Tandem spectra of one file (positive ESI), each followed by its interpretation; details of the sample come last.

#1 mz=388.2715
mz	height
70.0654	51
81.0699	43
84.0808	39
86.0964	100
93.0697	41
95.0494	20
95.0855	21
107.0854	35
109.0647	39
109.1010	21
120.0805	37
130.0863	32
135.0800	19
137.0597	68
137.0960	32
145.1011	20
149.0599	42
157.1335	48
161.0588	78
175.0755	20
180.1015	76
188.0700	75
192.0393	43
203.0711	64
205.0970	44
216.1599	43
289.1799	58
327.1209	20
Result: By mass alone: 145.1011 C11H13+, 120.0805 C8H10N+, 109.1010 C8H13+, 107.0854 C8H11+, 95.0855 C7H11+, 95.0494 C6H7O+, 93.0697 C7H9+, 86.0964 C5H12N+, 84.0808 C5H10N+, 81.0699 C6H9+, 70.0654 C4H8N+. Commonly read as 120.0805 (phenylalanine immonium), 86.0964 (leucine or isoleucine immonium), 84.0808 (lysine or pipecolate immonium), though other structures fit. No formula scored well. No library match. tR 158 s.

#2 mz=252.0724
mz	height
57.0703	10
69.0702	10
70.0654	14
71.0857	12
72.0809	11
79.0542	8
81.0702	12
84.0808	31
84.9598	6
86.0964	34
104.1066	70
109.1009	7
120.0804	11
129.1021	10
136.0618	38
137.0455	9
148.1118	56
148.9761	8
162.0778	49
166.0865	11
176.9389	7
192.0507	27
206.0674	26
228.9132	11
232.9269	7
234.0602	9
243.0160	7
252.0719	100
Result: Likely formula C9H9N5O4 ([M+H]+, ion C9H10N5O4+). tR 46 s.

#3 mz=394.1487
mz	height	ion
70.0655	23	C4H8N+
72.0810	41	C4H10N+
81.0700	42	C6H9+
85.0648	35	C5H9O+
86.0965	23	C5H12N+
93.0697	18	C7H9+
95.0490	81	C6H7O+
95.0854	48	C7H11+
105.0698	16	C8H9+
107.0853	30	C8H11+
109.0645	17	C7H9O+
109.1012	29	C8H13+
119.0854	22	C9H11+
121.1010	19
123.0436	25	C7H7O2+
123.1163	22	C9H15+
135.1165	17	C10H15+
137.0596	21	C8H9O2+
161.1324	17	C12H17+
191.0694	16	C11H11O3+
219.0651	33	C12H11O4+
271.0953	18	C16H15O4+
313.1057	72	C18H17O5+ (loss of CH7NO3)
314.1099	20
341.1019	100	C19H17O6+ (loss of 2 H2O + NH3)
342.1062	17
359.1129	34	C19H19O7+ (loss of H2O + NH3)
375.2625	19
Result: Ion formula probably C19H24NO8+. tR 159 s.

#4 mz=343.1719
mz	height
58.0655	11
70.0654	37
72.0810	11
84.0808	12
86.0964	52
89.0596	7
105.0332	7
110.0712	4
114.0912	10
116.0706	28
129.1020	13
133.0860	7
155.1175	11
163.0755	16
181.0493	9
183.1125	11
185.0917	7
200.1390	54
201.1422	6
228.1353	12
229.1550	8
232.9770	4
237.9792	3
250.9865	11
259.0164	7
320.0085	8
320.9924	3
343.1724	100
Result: By mass alone: 116.0706 C5H10NO2+, 89.0596 C4H9O2+, 86.0964 C5H12N+, 84.0808 C5H10N+, 72.0810 C4H10N+, 70.0654 C4H8N+, 58.0655 C3H8N+. Commonly read as 86.0964 (leucine or isoleucine immonium), 84.0808 (lysine or pipecolate immonium), 70.0654 (proline immonium), though other structures fit. No formula scored well. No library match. tR 96 s.

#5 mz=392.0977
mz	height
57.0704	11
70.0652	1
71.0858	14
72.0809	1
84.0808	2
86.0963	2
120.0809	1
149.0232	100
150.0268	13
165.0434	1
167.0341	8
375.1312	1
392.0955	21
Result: By mass alone: 71.0858 C5H11+, 57.0704 C4H9+. No formula scored well. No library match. tR 63 s.

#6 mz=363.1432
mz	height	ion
57.0704	6	C4H9+
67.0546	2
70.0653	5
72.0809	2
81.0699	5	C6H9+
84.0808	4
86.0964	4
93.0698	2
95.0855	2
97.0645	2
99.0804	4	C6H11O+
107.0852	1
121.0645	3
123.0439	5	C7H7O2+
135.0800	2
137.0592	3
149.0236	5	C8H5O3+
149.0596	100	C9H9O2+
150.0628	10
163.0749	5	C10H11O2+
179.0701	4
191.0701	22	C11H11O3+
192.0729	4
209.0805	51	C11H13O4+
210.0844	7
285.1122	3
291.1940	3
327.1214	12	C19H19O5+ (loss of 2 H2O)
Result: Likely formula C19H22O7 ([M+H]+, ion C19H23O7+). tR 149 s.

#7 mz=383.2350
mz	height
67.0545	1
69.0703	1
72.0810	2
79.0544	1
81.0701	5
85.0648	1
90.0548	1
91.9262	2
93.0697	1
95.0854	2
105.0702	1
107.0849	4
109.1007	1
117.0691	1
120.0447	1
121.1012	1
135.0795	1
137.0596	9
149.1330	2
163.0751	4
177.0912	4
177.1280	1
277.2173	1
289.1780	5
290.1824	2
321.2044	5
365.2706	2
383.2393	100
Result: By mass alone: 149.1330 C11H17+, 117.0691 C9H9+, 109.1007 C8H13+, 107.0849 C8H11+, 105.0702 C8H9+, 95.0854 C7H11+, 93.0697 C7H9+, 90.0548 C3H8NO2+, 81.0701 C6H9+, 79.0544 C6H7+, 72.0810 C4H10N+, 69.0703 C5H9+, 67.0545 C5H7+. No formula scored well. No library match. tR 231 s.

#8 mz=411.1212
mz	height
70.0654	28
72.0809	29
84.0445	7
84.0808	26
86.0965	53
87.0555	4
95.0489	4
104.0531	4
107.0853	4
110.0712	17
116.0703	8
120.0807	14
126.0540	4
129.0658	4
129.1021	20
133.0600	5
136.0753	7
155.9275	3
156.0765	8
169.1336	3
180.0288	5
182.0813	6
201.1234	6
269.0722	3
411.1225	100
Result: By mass alone: 120.0807 C8H10N+, 116.0703 C5H10NO2+, 107.0853 C8H11+, 87.0555 C3H7N2O+, 86.0965 C5H12N+, 84.0808 C5H10N+, 84.0445 C4H6NO+, 72.0809 C4H10N+, 70.0654 C4H8N+. Commonly read as 120.0807 (phenylalanine immonium), 86.0965 (leucine or isoleucine immonium), 84.0808 (lysine or pipecolate immonium), though other structures fit. Candidate ion formulas, none certain: C21H20ClN4O3+ 0.11. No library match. tR 112 s.

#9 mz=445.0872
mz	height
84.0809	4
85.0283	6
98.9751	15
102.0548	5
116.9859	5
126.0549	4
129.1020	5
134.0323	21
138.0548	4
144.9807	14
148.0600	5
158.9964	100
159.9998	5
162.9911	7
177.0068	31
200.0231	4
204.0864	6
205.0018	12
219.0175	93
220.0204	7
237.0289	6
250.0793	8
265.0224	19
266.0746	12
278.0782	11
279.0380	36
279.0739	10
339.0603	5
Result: Mass differences fit C6H12O6 to 265.0224. By mass alone: 85.0283 C4H5O2+. No formula scored well. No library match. tR 17 s.

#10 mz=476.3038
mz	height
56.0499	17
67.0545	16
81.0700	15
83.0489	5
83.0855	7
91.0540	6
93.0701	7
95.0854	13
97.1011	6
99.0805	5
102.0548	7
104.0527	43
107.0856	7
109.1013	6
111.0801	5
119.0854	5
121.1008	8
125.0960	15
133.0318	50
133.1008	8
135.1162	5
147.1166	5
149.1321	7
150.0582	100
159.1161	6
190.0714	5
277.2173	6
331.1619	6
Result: By mass alone: 159.1161 C12H15+, 149.1321 C11H17+, 147.1166 C11H15+, 133.1008 C10H13+, 119.0854 C9H11+, 109.1013 C8H13+, 107.0856 C8H11+, 102.0548 C4H8NO2+, 97.1011 C7H13+, 95.0854 C7H11+, 93.0701 C7H9+, 91.0540 C7H7+, 83.0855 C6H11+, 81.0700 C6H9+, 67.0545 C5H7+, 56.0499 C3H6N+. Candidate ion formulas, none certain: C24H46NO6S+ 0.41. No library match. tR 204 s.

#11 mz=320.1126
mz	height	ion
67.0546	12	C5H7+
69.0703	29	C5H9+
70.0654	15
72.0810	13
81.0699	60	C6H9+
84.0808	30
85.0649	12	C5H9O+
86.0600	16
93.0698	29	C7H9+
95.0855	40	C7H11+
105.0698	11	C8H9+
107.0854	38	C8H11+
109.1012	15	C8H13+
111.0804	12	C7H11O+
119.0860	16	C9H11+
121.1009	46
123.1165	13
133.1012	32	C10H13+
136.0618	70
147.1168	16	C11H15+
148.0618	33
149.0598	11	C9H9O2+
149.0961	31	C10H13O+
177.0547	33	C10H9O3+
204.1246	100
249.1850	25
257.0811	13	C15H13O4+ (loss of CH5NO2)
269.0332	15
Result: The ion is C16H18NO6+. tR 150 s.

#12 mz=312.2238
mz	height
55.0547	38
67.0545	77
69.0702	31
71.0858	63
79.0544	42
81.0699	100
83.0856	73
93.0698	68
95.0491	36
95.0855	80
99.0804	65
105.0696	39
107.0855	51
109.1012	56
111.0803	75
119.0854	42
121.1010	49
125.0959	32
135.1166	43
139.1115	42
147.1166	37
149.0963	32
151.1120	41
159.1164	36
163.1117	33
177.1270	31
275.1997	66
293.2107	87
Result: By mass alone: 109.1012 C8H13+, 107.0855 C8H11+, 105.0696 C8H9+, 95.0855 C7H11+, 93.0698 C7H9+, 83.0856 C6H11+, 81.0699 C6H9+, 79.0544 C6H7+, 71.0858 C5H11+, 69.0702 C5H9+, 67.0545 C5H7+, 55.0547 C4H7+. No formula scored well. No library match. tR 180 s.

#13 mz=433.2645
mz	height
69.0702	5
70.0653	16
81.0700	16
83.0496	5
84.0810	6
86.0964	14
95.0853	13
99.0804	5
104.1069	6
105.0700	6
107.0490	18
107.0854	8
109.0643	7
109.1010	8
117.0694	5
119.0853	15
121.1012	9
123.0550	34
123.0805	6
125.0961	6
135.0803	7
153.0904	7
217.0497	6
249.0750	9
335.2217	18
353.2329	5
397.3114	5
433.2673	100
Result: By mass alone: 119.0853 C9H11+, 117.0694 C9H9+, 109.1010 C8H13+, 107.0854 C8H11+, 105.0700 C8H9+, 104.1069 C5H14NO+, 95.0853 C7H11+, 86.0964 C5H12N+, 84.0810 C5H10N+, 83.0496 C5H7O+, 81.0700 C6H9+, 70.0653 C4H8N+, 69.0702 C5H9+. Commonly read as 104.1069 (choline), 86.0964 (leucine or isoleucine immonium), 84.0810 (lysine or pipecolate immonium), though other structures fit. Candidate ion formulas, none certain: C19H37N4O7+ 0.26. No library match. tR 182 s.

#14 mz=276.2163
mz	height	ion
67.0545	24	C5H7+
70.0653	28	C4H8N+
72.0810	29	C4H10N+
81.0699	40	C6H9+
84.0808	40	C5H10N+
86.0963	24	C5H12N+
95.0853	32	C7H11+
107.0853	24	C8H11+
120.0807	44	C8H10N+
130.0860	29	C6H12NO2+
133.1008	25	C10H13+
135.1165	25	C10H15+
149.0957	11	C10H13O+
149.1322	11	C11H17+
159.1175	18	C12H15+
166.0860	12
172.1122	26
177.1273	22	C12H17O+ (loss of C2H13NO3)
195.1374	21	C12H19O2+ (loss of C2H11NO2)
223.1326	24
240.1596	100
240.1958	13	C14H26NO2+ (loss of 2 H2O)
241.1622	23
253.0376	56
258.1696	62
258.2050	44	C14H28NO3+ (loss of H2O)
271.0479	46
276.2162	32	C14H30NO4+ precursor
Result: Ion formula probably C14H30NO4+. This scan alone may not settle the call. tR 135 s.

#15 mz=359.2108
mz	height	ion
70.0654	41	C4H8N+
71.0961	3
72.0810	36	C4H10N+
84.0444	14	C4H6NO+
84.0810	12	C5H10N+
86.0965	100	C5H12N+
100.0759	5	C5H10NO+
102.0549	4
112.0757	5	C6H10NO+
114.0916	4
116.0704	12	C5H10NO2+
120.0812	12	C8H10N+
129.1018	22	C6H13N2O+
130.0855	5	C6H12NO2+
132.1018	15	C6H14NO2+
140.0685	5
143.1179	11	C7H15N2O+
163.0746	6	C10H11O2+
169.1334	6	C9H17N2O+
171.1129	5	C8H15N2O2+
181.0971	14	C9H13N2O2+
184.1447	3
189.1231	6	C8H17N2O3+
199.1807	19	C11H23N2O+
209.0913	6	C10H13N2O3+
227.1764	6	C12H23N2O2+
229.0996	5	C10H17N2O2S+
359.2106	44	C16H31N4O3S+ precursor
Result: Ion formula probably C16H31N4O3S+. tR 90 s.

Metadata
Sample origin: Mus musculus
MS platform: Q Exactive
Sample metadata: method: C18 UHPLC, Q Exactive, positive mode; strain: C57BL/6N; material: feces
Title: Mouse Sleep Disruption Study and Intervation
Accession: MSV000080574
